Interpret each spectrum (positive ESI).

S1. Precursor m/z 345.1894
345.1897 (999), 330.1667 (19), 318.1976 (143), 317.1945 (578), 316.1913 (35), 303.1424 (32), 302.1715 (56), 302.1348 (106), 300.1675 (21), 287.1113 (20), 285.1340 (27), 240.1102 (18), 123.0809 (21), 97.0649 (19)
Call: Composition C20H26NO4+; not identified further. What was isolated is the M+1 isotope of that ion. RT 4.1 min.

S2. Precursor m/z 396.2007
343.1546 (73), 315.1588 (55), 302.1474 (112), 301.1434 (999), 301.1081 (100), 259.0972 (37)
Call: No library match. Ranked ion formulas (unconfirmed): C20H30NO7+ 0.12. RT 4.5 min.

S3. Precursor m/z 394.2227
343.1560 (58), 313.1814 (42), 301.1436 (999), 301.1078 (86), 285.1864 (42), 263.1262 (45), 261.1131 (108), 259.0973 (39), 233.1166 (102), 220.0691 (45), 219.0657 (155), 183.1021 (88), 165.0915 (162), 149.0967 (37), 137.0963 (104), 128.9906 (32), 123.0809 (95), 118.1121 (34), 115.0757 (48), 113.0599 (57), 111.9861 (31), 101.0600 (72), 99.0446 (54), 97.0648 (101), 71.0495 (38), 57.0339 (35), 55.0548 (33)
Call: C21H32NO6+; most likely C21H28O6 as [M+NH4]+. No structure assigned. Confidence 0.73. RT 4.5 min.
Fragment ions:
- 97.0648 = C6H9O+
- 99.0446 = C5H7O2+
- 101.0600 = C5H9O2+
- 113.0599 = C6H9O2+
- 115.0757 = C6H11O2+
- 137.0963 = C9H13O+
- 165.0915 = C10H13O2+
- 183.1021 = C10H15O3+
- 219.0657 = C12H11O4+ loss of C9H21NO2
- 261.1131 = C15H17O4+ loss of C6H15NO2
- 285.1864 = C19H25O2+ loss of C2H7NO4
- 301.1436 = C18H21O4+ loss of C3H11NO2
- 313.1814 = C20H25O3+ loss of CH7NO3

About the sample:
Species: Homo sapiens
MS platform: Q Exactive
Treatment: peroxymonosulfate bleaching
Material: tooth crown (enamel and dentin)
Method: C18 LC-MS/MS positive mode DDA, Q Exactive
Dataset: phase 3 300 human teeth samples
Accession: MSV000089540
